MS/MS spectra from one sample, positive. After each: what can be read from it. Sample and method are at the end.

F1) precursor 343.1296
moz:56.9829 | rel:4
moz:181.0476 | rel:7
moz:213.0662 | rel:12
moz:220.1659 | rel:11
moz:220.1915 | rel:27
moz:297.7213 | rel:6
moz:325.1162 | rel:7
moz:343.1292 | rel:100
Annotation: Ion formula probably C13H24N2NaO5S+. A better scan would help confirm this. tR 1.8 min.

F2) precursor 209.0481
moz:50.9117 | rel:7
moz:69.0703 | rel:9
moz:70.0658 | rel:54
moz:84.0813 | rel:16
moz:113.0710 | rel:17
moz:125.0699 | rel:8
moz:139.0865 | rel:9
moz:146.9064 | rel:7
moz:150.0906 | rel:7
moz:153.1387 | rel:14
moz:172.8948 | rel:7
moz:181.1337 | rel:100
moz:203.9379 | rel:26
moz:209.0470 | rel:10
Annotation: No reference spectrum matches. No confident formula. By mass alone: 70.0658 C4H8N+, 69.0703 C5H9+. tR 1.5 min.

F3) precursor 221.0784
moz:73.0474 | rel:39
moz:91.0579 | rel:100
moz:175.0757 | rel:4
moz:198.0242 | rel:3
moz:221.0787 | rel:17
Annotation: Ion formula probably C10H14NaO4+. Another ion of the same compound would help confirm this. Much of the strong signal is not assigned to this ion. tR 1.7 min.

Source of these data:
The study covers: Botrytis cinerea, Bacillus subtilis
MS platform: Q Exactive HF
Study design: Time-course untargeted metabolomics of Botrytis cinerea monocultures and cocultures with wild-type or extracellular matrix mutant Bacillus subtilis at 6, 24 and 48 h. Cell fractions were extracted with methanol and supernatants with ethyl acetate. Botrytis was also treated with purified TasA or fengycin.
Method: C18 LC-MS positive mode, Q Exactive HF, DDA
Project: Botrytis-Bacillus - Interaction
